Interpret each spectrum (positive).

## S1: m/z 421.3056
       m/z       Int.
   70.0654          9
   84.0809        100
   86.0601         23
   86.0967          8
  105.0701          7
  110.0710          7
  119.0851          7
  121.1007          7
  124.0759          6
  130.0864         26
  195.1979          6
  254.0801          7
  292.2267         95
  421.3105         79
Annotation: Candidate ion formulas, none certain: C24H41N2O4+ 0.71. Top candidate: [M+H]+ of C24H40N2O4. If C24H41N2O4+: fragment formulas: 292.2267 C18H30NO2+, 130.0864 C6H12NO2+, 124.0759 C7H10NO+, 121.1007 C9H13+, 119.0851 C9H11+, 105.0701 C8H9+, 86.0967 C5H12N+, 86.0601 C4H8NO+, 84.0809 C5H10N+, 70.0654 C4H8N+. Retention time: 3.3 min.

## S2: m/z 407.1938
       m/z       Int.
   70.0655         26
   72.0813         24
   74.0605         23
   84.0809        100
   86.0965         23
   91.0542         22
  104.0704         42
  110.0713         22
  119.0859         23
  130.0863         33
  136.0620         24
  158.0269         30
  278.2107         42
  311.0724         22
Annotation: Small ions: 136.0620 C5H6N5+, 130.0863 C6H12NO2+, 119.0859 C9H11+, 110.0713 C5H8N3+, 104.0704 C4H10NO2+, 91.0542 C7H7+, 86.0965 C5H12N+, 84.0809 C5H10N+, 74.0605 C3H8NO+, 72.0813 C4H10N+, 70.0655 C4H8N+. Retention time: 3.3 min.

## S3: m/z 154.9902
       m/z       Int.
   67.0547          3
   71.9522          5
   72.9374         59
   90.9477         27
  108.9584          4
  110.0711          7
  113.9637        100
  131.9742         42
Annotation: Likely inorganic or metal-containing ion. Retention time: 3.3 min.

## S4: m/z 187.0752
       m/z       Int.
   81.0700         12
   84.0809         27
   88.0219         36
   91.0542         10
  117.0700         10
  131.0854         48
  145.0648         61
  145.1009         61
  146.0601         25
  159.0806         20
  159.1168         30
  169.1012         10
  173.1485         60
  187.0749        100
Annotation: Mass differences fit CO to 159.0806, C2H2O to 145.0648. Small ions: 131.0854 C10H11+, 117.0700 C9H9+, 91.0542 C7H7+, 84.0809 C5H10N+, 81.0700 C6H9+. Retention time: 3.3 min.

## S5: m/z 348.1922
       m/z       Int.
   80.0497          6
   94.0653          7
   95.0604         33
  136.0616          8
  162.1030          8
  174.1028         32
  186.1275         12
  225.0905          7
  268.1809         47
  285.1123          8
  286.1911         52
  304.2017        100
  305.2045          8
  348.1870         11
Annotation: Mass differences fit CO2 to 304.2017. Candidate ion formulas, none certain: C18H26N3O4+ 0.51. Top candidate: [M+H]+ of C18H25N3O4. If C18H26N3O4+: assigned ions: 304.2017 C17H26N3O2+, 286.1911 C17H24N3O+, 268.1809 C17H22N3+, 225.0905 C15H13O2+, 186.1275 C13H16N+, 174.1028 C10H12N3+, 162.1030 C9H12N3+, 95.0604 C5H7N2+, 94.0653 C6H8N+, 80.0497 C5H6N+. Retention time: 3.3 min.

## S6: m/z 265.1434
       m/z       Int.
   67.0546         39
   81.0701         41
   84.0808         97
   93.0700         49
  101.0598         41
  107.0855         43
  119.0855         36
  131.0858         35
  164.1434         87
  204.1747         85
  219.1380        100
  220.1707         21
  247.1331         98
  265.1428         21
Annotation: Mass differences fit H2O to 247.1331, CH2O2 to 219.1380, C6H10O4 to 119.0855. Small ions: 131.0858 C10H11+, 119.0855 C9H11+, 107.0855 C8H11+, 101.0598 C5H9O2+, 93.0700 C7H9+, 84.0808 C5H10N+, 81.0701 C6H9+, 67.0546 C5H7+. Retention time: 3.3 min.

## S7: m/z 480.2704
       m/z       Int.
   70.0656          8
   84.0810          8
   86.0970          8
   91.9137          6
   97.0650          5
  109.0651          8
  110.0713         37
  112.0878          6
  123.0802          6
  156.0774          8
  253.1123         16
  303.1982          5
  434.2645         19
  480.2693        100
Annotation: Mass differences fit CH2O2 to 434.2645. Small ions: 123.0802 C8H11O+, 110.0713 C5H8N3+, 109.0651 C7H9O+, 97.0650 C6H9O+, 86.0970 C5H12N+, 84.0810 C5H10N+, 70.0656 C4H8N+. Retention time: 3.3 min.

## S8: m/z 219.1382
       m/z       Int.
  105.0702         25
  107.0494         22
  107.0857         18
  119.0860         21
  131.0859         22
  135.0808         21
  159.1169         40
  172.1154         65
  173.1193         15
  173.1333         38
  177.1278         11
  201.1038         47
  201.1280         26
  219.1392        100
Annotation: The ion is C14H19O2+. Retention time: 3.3 min.
Annotated peaks: 105.0702 C8H9+ (C6H10O2 lost) | 107.0494 C7H7O+ (C7H12O lost) | 107.0857 C8H11+ (C6H8O2 lost) | 119.0860 C9H11+ (C5H8O2 lost) | 131.0859 C10H11+ (C4H8O2 lost) | 135.0808 C9H11O+ (C5H8O lost) | 159.1169 C12H15+ (C2H4O2 lost) | 173.1333 C13H17+ (CH2O2 lost) | 177.1278 C12H17O+ (C2H2O lost) | 201.1280 C14H17O+ (H2O lost) | 219.1392 C14H19O2+ (precursor)

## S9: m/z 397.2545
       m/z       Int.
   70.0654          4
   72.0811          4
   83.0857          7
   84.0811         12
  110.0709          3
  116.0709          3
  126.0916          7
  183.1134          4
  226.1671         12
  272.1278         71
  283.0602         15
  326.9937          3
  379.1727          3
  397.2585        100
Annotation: Small ions: 126.0916 C7H12NO+, 84.0811 C5H10N+, 83.0857 C6H11+, 72.0811 C4H10N+, 70.0654 C4H8N+. Retention time: 3.3 min.

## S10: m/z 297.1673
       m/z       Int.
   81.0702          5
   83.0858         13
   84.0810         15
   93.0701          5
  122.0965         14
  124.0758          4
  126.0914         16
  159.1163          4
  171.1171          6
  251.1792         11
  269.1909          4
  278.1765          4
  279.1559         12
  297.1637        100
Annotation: Mass differences fit H2O to 279.1559. Small ions: 171.1171 C13H15+, 159.1163 C12H15+, 126.0914 C7H12NO+, 124.0758 C7H10NO+, 122.0965 C8H12N+, 93.0701 C7H9+, 84.0810 C5H10N+, 83.0858 C6H11+, 81.0702 C6H9+. Retention time: 3.3 min.

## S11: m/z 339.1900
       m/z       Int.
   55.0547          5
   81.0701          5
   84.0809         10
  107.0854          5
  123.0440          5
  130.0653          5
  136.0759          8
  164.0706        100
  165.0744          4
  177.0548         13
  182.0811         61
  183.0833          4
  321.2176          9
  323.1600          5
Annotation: Small ions: 136.0759 C8H10NO+, 130.0653 C9H8N+, 84.0809 C5H10N+, 55.0547 C4H7+. Candidate ion formulas, none certain: C17H27N2O5+ 0.42. Retention time: 3.3 min.

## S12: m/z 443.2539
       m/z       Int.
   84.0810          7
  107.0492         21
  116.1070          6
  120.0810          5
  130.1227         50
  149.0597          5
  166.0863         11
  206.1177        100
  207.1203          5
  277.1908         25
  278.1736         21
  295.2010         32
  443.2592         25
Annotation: Likely formula C25H34N2O5 ([M+H]+, ion C25H35N2O5+). Retention time: 3.3 min.
Annotated peaks: 84.0810 C5H10N+ | 107.0492 C7H7O+ | 116.1070 C6H14NO+ | 120.0810 C8H10N+ | 130.1227 C7H16NO+ | 149.0597 C9H9O2+ | 166.0863 C9H12NO2+ | 206.1177 C12H16NO2+ | 277.1908 C16H25N2O2+ (C9H10O3 lost) | 295.2010 C16H27N2O3+ (C9H8O2 lost) | 443.2592 C25H35N2O5+ (precursor)
Possible structures for C25H34N2O5 [M+H]+ (probability): 0.18 O=C(CCc1ccc(O)cc1)NCCCN(CCCCO)C(=O)CCc1ccc(O)cc1 (in silico) | 0.82 other

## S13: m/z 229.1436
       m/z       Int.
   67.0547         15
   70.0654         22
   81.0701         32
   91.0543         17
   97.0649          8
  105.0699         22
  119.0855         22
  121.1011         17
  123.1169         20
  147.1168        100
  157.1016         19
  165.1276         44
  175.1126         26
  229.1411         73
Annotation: Mass differences fit 3 H2O to 175.1126, CH2O2 + H2O to 165.1276. Small ions: 165.1276 C11H17O+, 123.1169 C9H15+, 121.1011 C9H13+, 97.0649 C6H9O+, 81.0701 C6H9+, 70.0654 C4H8N+, 67.0547 C5H7+. Retention time: 3.3 min.

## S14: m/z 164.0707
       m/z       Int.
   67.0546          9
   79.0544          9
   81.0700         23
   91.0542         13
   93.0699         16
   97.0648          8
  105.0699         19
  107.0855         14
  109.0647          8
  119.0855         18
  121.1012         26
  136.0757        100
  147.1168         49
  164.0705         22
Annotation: Tentative composition C9H10NO2+. Retention time: 3.4 min.
Annotated peaks: 67.0546 C5H7+ (C4H3NO2 lost) | 79.0544 C6H7+ (C3H3NO2 lost) | 81.0700 C6H9+ (C3HNO2 lost) | 91.0542 C7H7+ (C2H3NO2 lost) | 93.0699 C7H9+ (C2HNO2 lost) | 97.0648 C6H9O+ (C3HNO lost) | 105.0699 C8H9+ (CHNO2 lost) | 109.0647 C7H9O+ (C2HNO lost) | 136.0757 C8H10NO+ (CO lost) | 164.0705 C9H10NO2+ (precursor)

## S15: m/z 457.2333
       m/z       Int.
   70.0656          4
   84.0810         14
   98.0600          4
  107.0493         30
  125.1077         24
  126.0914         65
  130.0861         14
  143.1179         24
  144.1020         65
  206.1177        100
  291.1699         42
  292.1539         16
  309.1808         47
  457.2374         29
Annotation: Tentative composition C25H33N2O6+. Retention time: 3.4 min.
Annotated peaks: 84.0810 C5H10N+ | 107.0493 C7H7O+ | 125.1077 C7H13N2+ | 126.0914 C7H12NO+ | 130.0861 C6H12NO2+ | 143.1179 C7H15N2O+ | 144.1020 C7H14NO2+ | 206.1177 C12H16NO2+ | 291.1699 C16H23N2O3+ (C9H10O3 lost) | 292.1539 C16H22NO4+ (C9H11NO2 lost) | 309.1808 C16H25N2O4+ (C9H8O2 lost) | 457.2374 C25H33N2O6+ (precursor)
Possible structures for C25H32N2O6 [M+H]+ (probability): 0.12 O=C(O)CCCN(CCCNC(=O)CCc1ccc(O)cc1)C(=O)CCc1ccc(O)cc1 (in silico) | 0.88 other

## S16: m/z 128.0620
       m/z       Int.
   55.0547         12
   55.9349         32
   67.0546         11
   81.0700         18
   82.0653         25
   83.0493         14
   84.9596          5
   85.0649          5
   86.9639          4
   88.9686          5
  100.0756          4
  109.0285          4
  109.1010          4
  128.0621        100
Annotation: Small ions: 67.0546 C5H7+. Retention time: 3.4 min.

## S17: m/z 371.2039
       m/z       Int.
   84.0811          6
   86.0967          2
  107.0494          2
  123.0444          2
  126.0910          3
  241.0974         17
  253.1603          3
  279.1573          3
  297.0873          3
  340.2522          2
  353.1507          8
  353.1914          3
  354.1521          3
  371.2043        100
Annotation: Small ions: 123.0444 C7H7O2+, 107.0494 C7H7O+, 86.0967 C5H12N+, 84.0811 C5H10N+. Retention time: 3.4 min.

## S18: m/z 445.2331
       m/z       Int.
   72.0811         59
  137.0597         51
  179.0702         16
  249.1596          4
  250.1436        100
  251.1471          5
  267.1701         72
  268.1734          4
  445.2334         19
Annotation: Tentatively JBIR-94, COc1cc(CCC(=O)NCCCCNC(=O)CCc2ccc(O)c(OC)c2)ccc1O (C24H32N2O6, [M+H]+). Likely class: Phenols. Retention time: 3.4 min.
Annotated peaks: 72.0811 C4H10N+ | 137.0597 C8H9O2+ | 179.0702 C10H11O3+ | 249.1596 C14H21N2O2+ (C10H12O4 lost) | 250.1436 C14H20NO3+ (C10H13NO3 lost) | 267.1701 C14H23N2O3+ (C10H10O3 lost) | 445.2334 C24H33N2O6+ (precursor)
Possible structures for C24H32N2O6 [M+H]+ (probability): 0.70 JBIR-94, COc1cc(CCC(=O)NCCCCNC(=O)CCc2ccc(O)c(OC)c2)ccc1O | 0.30 other

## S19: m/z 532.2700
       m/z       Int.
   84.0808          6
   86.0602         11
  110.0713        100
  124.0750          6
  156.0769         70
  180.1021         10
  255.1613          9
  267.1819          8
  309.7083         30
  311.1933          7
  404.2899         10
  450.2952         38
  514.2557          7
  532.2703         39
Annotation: Small ions: 156.0769 C6H10N3O2+, 110.0713 C5H8N3+, 86.0602 C4H8NO+, 84.0808 C5H10N+. Retention time: 3.4 min.

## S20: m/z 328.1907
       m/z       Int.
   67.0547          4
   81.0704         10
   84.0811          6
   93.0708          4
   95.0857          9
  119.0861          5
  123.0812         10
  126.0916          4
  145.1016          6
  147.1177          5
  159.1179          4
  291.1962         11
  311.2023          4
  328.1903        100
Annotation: Tentative composition C20H26NO3+. Retention time: 3.4 min.
Annotated peaks: 67.0547 C5H7+ | 81.0704 C6H9+ | 84.0811 C5H10N+ | 93.0708 C7H9+ | 95.0857 C7H11+ | 119.0861 C9H11+ | 123.0812 C8H11O+ | 126.0916 C7H12NO+ | 145.1016 C11H13+ (C9H13NO3 lost) | 147.1177 C11H15+ (C9H11NO3 lost) | 328.1903 C20H26NO3+ (precursor)

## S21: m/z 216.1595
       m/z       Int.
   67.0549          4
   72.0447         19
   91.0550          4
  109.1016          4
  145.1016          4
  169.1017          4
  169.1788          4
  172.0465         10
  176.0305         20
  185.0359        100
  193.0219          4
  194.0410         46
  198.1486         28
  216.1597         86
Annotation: Tentative composition C11H22NO3+. Much of the strong signal is not assigned to this ion. Retention time: 3.4 min.

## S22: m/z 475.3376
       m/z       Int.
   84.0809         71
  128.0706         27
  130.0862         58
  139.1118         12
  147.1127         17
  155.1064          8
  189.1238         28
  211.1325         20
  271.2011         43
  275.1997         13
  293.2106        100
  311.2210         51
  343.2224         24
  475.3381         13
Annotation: Tentative composition C24H47N2O7+. Retention time: 3.4 min.
Annotated peaks: 84.0809 C5H10N+ | 128.0706 C6H10NO2+ | 130.0862 C6H12NO2+ | 139.1118 C9H15O+ | 147.1127 C6H15N2O2+ | 155.1064 C9H15O2+ | 189.1238 C8H17N2O3+ | 211.1325 C12H19O3+ | 271.2011 C14H27N2O3+ | 311.2210 C18H31O4+ (C6H16N2O3 lost) | 343.2224 C17H31N2O5+ (C7H16O2 lost) | 475.3381 C24H47N2O7+ (precursor)

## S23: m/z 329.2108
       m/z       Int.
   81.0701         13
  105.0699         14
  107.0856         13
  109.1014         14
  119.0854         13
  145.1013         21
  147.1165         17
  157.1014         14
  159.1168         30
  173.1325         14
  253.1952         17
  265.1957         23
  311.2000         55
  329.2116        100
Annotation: Mass differences fit H2O to 311.2000, CH2O2 + H2O to 265.1957. Small ions: 173.1325 C13H17+, 159.1168 C12H15+, 157.1014 C12H13+, 147.1165 C11H15+, 145.1013 C11H13+, 119.0854 C9H11+, 109.1014 C8H13+, 107.0856 C8H11+, 105.0699 C8H9+, 81.0701 C6H9+. Retention time: 3.4 min.

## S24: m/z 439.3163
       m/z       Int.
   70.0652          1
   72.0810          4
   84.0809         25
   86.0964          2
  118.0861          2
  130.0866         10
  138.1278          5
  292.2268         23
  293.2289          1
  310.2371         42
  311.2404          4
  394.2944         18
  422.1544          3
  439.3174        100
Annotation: Tentative composition C24H43N2O5+. A better scan would help confirm this. Retention time: 3.4 min.
Annotated peaks: 72.0810 C4H10N+ | 84.0809 C5H10N+ | 86.0964 C5H12N+ | 118.0861 C5H12NO2+ | 130.0866 C6H12NO2+ | 138.1278 C9H16N+ | 292.2268 C18H30NO2+ (C6H13NO3 lost) | 310.2371 C18H32NO3+ (C6H11NO2 lost) | 394.2944 C23H40NO4+ (CH3NO lost) | 439.3174 C24H43N2O5+ (precursor)

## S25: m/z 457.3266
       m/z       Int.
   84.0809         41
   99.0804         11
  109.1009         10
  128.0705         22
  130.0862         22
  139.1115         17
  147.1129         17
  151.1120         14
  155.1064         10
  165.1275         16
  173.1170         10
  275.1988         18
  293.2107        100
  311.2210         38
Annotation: Tentative composition C24H45N2O6+. Another ion of the same compound would help confirm this. Retention time: 3.4 min.
Annotated peaks: 84.0809 C5H10N+ | 99.0804 C6H11O+ | 109.1009 C8H13+ | 128.0705 C6H10NO2+ | 130.0862 C6H12NO2+ | 139.1115 C9H15O+ | 147.1129 C6H15N2O2+ | 151.1120 C10H15O+ | 155.1064 C9H15O2+ | 165.1275 C11H17O+ | 173.1170 C9H17O3+ | 293.2107 C18H29O3+ (C6H16N2O3 lost) | 311.2210 C18H31O4+ (C6H14N2O2 lost)

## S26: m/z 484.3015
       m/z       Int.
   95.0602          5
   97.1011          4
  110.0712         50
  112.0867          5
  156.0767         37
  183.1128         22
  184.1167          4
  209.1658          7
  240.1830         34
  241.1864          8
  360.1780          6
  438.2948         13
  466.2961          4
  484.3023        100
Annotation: Likely formula C24H41N3O7 ([M+H]+, ion C24H42N3O7+). Likely class: Carboxylic acids and derivatives. A better scan would help confirm this. Retention time: 3.4 min.
Annotated peaks: 95.0602 C5H7N2+ | 97.1011 C7H13+ | 110.0712 C5H8N3+ | 112.0867 C5H10N3+ | 156.0767 C6H10N3O2+ | 183.1128 C9H15N2O2+ | 209.1658 C12H21N2O+ | 360.1780 C15H26N3O7+ (C9H16 lost) | 438.2948 C23H40N3O5+ (CH2O2 lost) | 484.3023 C24H42N3O7+ (precursor)

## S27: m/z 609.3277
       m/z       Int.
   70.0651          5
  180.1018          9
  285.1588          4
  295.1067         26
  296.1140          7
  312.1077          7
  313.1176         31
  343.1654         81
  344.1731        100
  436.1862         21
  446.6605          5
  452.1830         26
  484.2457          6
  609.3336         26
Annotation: Tentative composition C33H45N4O7+. Likely class: Tetrapyrroles and derivatives. A better scan would help confirm this. Retention time: 3.5 min.
Annotated peaks: 70.0651 C4H8N+ | 180.1018 C10H14NO2+ | 295.1067 C17H15N2O3+ | 296.1140 C14H18NO6+ | 312.1077 C14H18NO7+ | 313.1176 C17H17N2O4+ | 343.1654 C19H23N2O4+ | 344.1731 C19H24N2O4+• | 436.1862 C24H26N3O5+ (C9H19NO2 lost) | 609.3336 C33H45N4O7+ (precursor)

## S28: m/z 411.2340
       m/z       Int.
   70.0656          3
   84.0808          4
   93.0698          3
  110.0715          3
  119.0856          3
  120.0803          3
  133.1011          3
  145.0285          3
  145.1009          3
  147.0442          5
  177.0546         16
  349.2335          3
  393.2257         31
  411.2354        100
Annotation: Small ions: 145.1009 C11H13+, 133.1011 C10H13+, 120.0803 C8H10N+, 119.0856 C9H11+, 110.0715 C5H8N3+, 93.0698 C7H9+, 84.0808 C5H10N+, 70.0656 C4H8N+. Retention time: 3.5 min.

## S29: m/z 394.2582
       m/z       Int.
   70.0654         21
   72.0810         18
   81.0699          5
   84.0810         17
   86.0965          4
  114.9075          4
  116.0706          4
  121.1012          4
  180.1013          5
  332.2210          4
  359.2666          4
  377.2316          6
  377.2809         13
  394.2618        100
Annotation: Mass differences fit NH3 to 377.2316. Candidate ion formulas, none certain: C22H36NO5+ 0.83. If C22H36NO5+: fragment formulas: 377.2316 C22H33O5+, 332.2210 C20H30NO3+, 180.1013 C10H14NO2+, 121.1012 C9H13+, 81.0699 C6H9+. Retention time: 3.5 min.

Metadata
Species: Mus musculus
Instrument: Q Exactive
Preparation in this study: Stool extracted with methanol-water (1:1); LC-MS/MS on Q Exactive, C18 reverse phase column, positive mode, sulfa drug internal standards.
Sample metadata: method: C18 reverse phase, positive mode, Q Exactive; treatment: BBS (control); latitude and longitude as deposited: 42.06 N, 87.67 W; strain: C57BL/6N; material: stool; sleep: ad libitum; time: surgery; extract: methanol-water (1:1)
Title: ONR Primary - Stool
Repository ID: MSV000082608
